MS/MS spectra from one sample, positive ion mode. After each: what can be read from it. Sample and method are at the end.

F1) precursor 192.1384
192.138 (100, precursor), 133.065 (50, C9H9O+ loss of C3H9N), 174.149 (36), 58.065 (14, C3H8N+), 105.070 (10, C8H9+ loss of C4H9NO), 98.097 (10, C6H12N+ loss of C6H6O), 156.138 (8), 116.107 (4, C6H14NO+ loss of C6H4), 59.049 (2, C3H7O+), 114.091 (1), 71.049 (1)
Composition C12H18NO+; not identified further. A better scan would help confirm this. Eluted at 1.2 min.
Possible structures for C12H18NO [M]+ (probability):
  (4-acetylphenyl)methyl-trimethylazanium, CC(=O)c1ccc(C[N+](C)(C)C)cc1 0.42
  trimethyl-(2-oxo-3-phenylpropyl)azanium, C[N+](C)(C)CC(=O)Cc1ccccc1 0.05
  trimethyl-(2-oxo-1-phenylpropyl)azanium, CC(=O)C(c1ccccc1)[N+](C)(C)C 0.05
  something else 0.48

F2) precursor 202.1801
202.180 (100, precursor), 102.092 (30, C5H12NO+), 62.060 (11, C2H8NO+), 85.065 (2, C5H9O+), 123.117 (1, C9H15+ loss of C2H9NO2), 146.118 (1, C7H16NO2+ loss of C4H8), 57.070 (1)
[M+H]+ of C11H23NO2, probably 4-Hydroxy-1-(2-hydroxyethyl)-2,2,6,6-tetramethylpiperidine, CC1(C)CC(O)CC(C)(C)N1CCO. Eluted at 1.7 min.
Possible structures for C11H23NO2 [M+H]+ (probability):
  4-Hydroxy-1-(2-hydroxyethyl)-2,2,6,6-tetramethylpiperidine, CC1(C)CC(O)CC(C)(C)N1CCO 0.78
  1-(2-hydroxyethyl)-2,2,5,6-tetramethylpiperidin-4-ol, CC1C(O)CC(C)(C)N(CCO)C1C 0.04
  1-(2-hydroxyethyl)-2,2,5,5-tetramethylpiperidin-4-ol, CC1(C)CN(CCO)C(C)(C)CC1O 0.04
  something else 0.14

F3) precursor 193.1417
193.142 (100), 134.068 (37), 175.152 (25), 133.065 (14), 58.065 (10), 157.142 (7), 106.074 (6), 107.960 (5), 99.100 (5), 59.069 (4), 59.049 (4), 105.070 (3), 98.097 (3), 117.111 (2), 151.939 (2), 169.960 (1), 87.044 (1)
Composition C12H18NO+; not identified further. What was isolated is the M+1 isotope of that ion. Eluted at 1.2 min.

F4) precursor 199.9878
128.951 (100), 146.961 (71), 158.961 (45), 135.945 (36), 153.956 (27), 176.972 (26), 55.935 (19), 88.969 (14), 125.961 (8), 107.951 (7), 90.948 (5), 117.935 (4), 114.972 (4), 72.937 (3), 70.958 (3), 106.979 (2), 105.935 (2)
Likely inorganic or metal-containing ion. Eluted at 2.1 min.

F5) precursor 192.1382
192.138 (100, precursor), 133.065 (49, C9H9O+ loss of C3H9N), 58.065 (16, C3H8N+), 105.070 (9, C8H9+ loss of C4H9NO), 99.044 (3), 174.149 (3), 85.029 (2), 146.073 (2)
C12H18NO+; most likely C12H17NO as [M+H]+. No structure assigned. Eluted at 2.0 min.
Possible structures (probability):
  (4-acetylphenyl)methyl-trimethylazanium, CC(=O)c1ccc(C[N+](C)(C)C)cc1 as [M]+ 0.18
  6-MAPDB, CNC(C)Cc1ccc2c(c1)OCC2 as [M+H]+ 0.03
  something else 0.79

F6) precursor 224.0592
165.055 (100), 182.048 (78, C5H12NO4S+ loss of C2H2O), 93.070 (57, C7H9+), 121.065 (43), 56.050 (33, C3H6N+), 136.043 (32, C4H10NO2S+ loss of C3H4O3), 58.065 (29, C3H8N+), 79.054 (19, C6H7+), 60.081 (18, C3H10N+), 98.060 (15, C5H8NO+), 119.049 (13), 91.054 (9, C7H7+), 178.053 (6, C6H12NO3S+ loss of CH2O2), 182.902 (6), 200.972 (5), 224.060 (5, precursor), 155.975 (4), 206.048 (3), 177.956 (3)
Composition C7H14NO5S+; not identified further. Eluted at 1.7 min.

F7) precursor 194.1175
194.117 (100, precursor), 135.044 (37, C8H7O2+ loss of C3H9N), 58.065 (13, C3H8N+), 107.049 (2, C7H7O+ loss of C4H9NO)
[M]+ of C11H16NO2; a weak lead is (4-carboxyphenyl)methyl-trimethylazanium, C[N+](C)(C)Cc1ccc(C(=O)O)cc1 or something close to it. Eluted at 1.2 min.
Possible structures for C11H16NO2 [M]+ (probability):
  (4-carboxyphenyl)methyl-trimethylazanium, C[N+](C)(C)Cc1ccc(C(=O)O)cc1 0.35
  (3-carboxyphenyl)methyl-trimethylazanium, C[N+](C)(C)Cc1cccc(C(=O)O)c1 0.06
  something else 0.59

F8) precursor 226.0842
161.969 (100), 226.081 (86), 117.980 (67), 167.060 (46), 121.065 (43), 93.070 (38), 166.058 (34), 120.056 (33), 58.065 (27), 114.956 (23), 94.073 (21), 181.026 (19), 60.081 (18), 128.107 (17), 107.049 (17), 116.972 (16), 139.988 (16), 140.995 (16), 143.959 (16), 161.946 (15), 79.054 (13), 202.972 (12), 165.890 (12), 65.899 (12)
Ion formula probably C9H17KNO3+. This ion alone may not settle the call. Eluted at 1.9 min.

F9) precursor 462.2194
257.113 (100, C11H17N2O5+), 173.092 (54, C7H13N2O3+), 128.071 (48, C6H10NO2+), 239.103 (35, C11H15N2O4+), 211.108 (34, C10H15N2O3+), 193.097 (33, C10H13N2O2+), 116.071 (32, C5H10NO2+), 191.102 (29, C7H15N2O4+), 144.066 (28, C6H10NO3+), 445.192 (28, C18H29N4O9+ loss of NH3), 302.135 (25, C12H20N3O6+), 462.219 (25, precursor), 319.162 (14, C12H23N4O6+), 284.125 (8, C12H18N3O5+), 359.029 (7), 82.065 (6, C5H8N+), 129.066 (5, C5H9N2O2+), 165.102 (5, C9H13N2O+), 91.057 (5), 272.124 (4, C11H18N3O5+), 427.181 (4, C18H27N4O8+ loss of H2O + NH3), 174.076 (4), 417.199 (4), 167.056 (4), 301.151 (3), 84.045 (3), 167.118 (3), 285.107 (3)
Ion formula probably C18H32N5O9+. Eluted at 1.8 min.
Possible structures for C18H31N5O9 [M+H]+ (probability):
  CC(O)C(=O)NC(C)C(=O)NC(CCC(=O)NC(CCCC(N)C(=O)O)C(=O)O)C(N)=O (in silico) 0.11
  something else 0.89

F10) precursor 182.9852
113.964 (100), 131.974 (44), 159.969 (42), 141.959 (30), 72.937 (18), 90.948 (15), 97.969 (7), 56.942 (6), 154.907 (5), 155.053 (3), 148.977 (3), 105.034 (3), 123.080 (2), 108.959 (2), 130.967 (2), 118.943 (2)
Likely inorganic or metal-containing ion. Eluted at 2.1 min.

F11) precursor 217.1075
173.081 (100, C8H13O4+ loss of C2H4O), 217.107 (99, precursor), 155.070 (90, C8H11O3+ loss of C2H6O2), 111.044 (60, C6H7O2+), 129.055 (19, C6H9O3+ loss of C4H8O2), 89.060 (18, C4H9O2+), 101.060 (15, C5H9O2+), 83.049 (13, C5H7O+), 199.096 (12, C10H15O4+ loss of H2O), 55.054 (6, C4H7+), 128.107 (4), 127.075 (4), 85.065 (3), 70.065 (2), 87.044 (2), 113.060 (2)
[M+H]+ of C10H16O5; a weak lead is Lactone G (AA-DEG), O=C1CCCCC(=O)OCCOCCO1 or something close to it. Eluted at 1.7 min.
Possible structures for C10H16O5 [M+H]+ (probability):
  Lactone G (AA-DEG), O=C1CCCCC(=O)OCCOCCO1 0.31
  something else 0.69

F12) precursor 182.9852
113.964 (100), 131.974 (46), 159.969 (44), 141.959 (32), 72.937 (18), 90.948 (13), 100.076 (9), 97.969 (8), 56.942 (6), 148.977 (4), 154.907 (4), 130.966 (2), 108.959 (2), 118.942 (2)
Likely inorganic or metal-containing ion. Eluted at 1.2 min.

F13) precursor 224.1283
224.128 (100, precursor), 165.055 (35, C9H9O3+ loss of C3H9N), 182.048 (34), 93.070 (20, C7H9+), 121.065 (16, C8H9O+), 56.050 (14, C3H6N+), 136.043 (14), 58.065 (9, C3H8N+), 98.060 (6, C5H8NO+), 79.054 (6, C6H7+), 60.081 (6, C3H10N+), 178.053 (3), 119.049 (3, C8H7O+), 91.054 (3, C7H7+), 206.048 (1), 182.902 (1), 200.972 (1), 155.975 (1)
Composition C12H18NO3+; not identified further. A better scan would help confirm this. Eluted at 1.5 min.
Possible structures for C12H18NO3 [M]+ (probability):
  tyrosine betaine, C[N+](C)(C)C(Cc1ccc(O)cc1)C(=O)O 0.09
  C[N+](C)(C)CC(OC(=O)O)c1ccccc1 (in silico) 0.04
  something else 0.87

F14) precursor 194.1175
194.117 (100, precursor), 135.044 (39, C8H7O2+ loss of C3H9N), 58.065 (13, C3H8N+), 107.049 (2, C7H7O+ loss of C4H9NO)
[M]+ of C11H16NO2; a weak lead is (4-carboxyphenyl)methyl-trimethylazanium, C[N+](C)(C)Cc1ccc(C(=O)O)cc1 or something close to it. Eluted at 2.1 min.
Possible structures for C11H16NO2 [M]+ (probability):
  (4-carboxyphenyl)methyl-trimethylazanium, C[N+](C)(C)Cc1ccc(C(=O)O)cc1 0.35
  (3-carboxyphenyl)methyl-trimethylazanium, C[N+](C)(C)Cc1cccc(C(=O)O)c1 0.06
  something else 0.59

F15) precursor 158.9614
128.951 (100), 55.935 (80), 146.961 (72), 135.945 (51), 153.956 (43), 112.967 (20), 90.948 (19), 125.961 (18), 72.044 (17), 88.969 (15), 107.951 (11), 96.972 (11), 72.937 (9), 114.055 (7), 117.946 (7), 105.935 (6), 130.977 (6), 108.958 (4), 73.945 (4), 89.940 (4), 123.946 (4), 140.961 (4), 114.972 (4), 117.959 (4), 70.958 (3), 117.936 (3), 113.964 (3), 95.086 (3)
Likely inorganic or metal-containing ion. Eluted at 1.9 min.

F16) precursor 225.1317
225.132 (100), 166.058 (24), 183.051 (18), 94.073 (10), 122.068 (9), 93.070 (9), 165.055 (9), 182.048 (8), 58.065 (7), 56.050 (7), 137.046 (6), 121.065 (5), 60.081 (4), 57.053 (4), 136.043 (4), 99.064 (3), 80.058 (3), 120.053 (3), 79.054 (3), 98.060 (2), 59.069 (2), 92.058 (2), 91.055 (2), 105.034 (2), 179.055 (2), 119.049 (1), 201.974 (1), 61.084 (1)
Composition C12H18NO3+; not identified further. What was isolated is the M+1 isotope of that ion. Eluted at 1.7 min.

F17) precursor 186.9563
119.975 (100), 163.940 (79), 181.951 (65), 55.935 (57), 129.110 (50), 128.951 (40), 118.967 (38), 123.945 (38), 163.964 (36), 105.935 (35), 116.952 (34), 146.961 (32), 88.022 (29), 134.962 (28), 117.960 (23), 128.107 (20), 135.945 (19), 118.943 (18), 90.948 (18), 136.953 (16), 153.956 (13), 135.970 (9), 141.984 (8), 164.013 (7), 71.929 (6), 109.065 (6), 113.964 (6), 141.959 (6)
Likely inorganic or metal-containing ion. Eluted at 1.3 min.

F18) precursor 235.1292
144.138 (100, C8H18NO+ loss of CHNO4), 59.073 (37), 58.065 (12, C3H8N+), 128.107 (8, C7H14NO+), 235.129 (8, precursor), 115.136 (4), 147.125 (4), 85.065 (2), 130.086 (2)
Ion formula probably C9H19N2O5+. This ion alone may not settle the call. Eluted at 1.8 min.

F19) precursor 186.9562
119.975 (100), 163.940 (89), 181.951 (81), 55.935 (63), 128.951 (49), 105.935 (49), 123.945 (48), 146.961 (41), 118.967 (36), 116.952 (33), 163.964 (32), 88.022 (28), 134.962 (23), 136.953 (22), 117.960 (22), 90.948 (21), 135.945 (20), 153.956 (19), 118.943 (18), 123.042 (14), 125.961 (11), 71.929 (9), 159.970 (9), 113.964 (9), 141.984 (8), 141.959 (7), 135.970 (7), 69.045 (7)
Likely inorganic or metal-containing ion. Eluted at 2.1 min.

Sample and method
Species named by the depositors: Cyanobacteria
Mass spectrometer: Q Exactive
Study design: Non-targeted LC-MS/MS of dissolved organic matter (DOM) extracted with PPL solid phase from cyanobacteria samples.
Preparation in this study: DOM extracted on PPL solid-phase cartridges; LC-MS/MS on a Q Exactive.
Extract: PPL solid phase extraction
Material: dissolved organic matter PPL extract
Project: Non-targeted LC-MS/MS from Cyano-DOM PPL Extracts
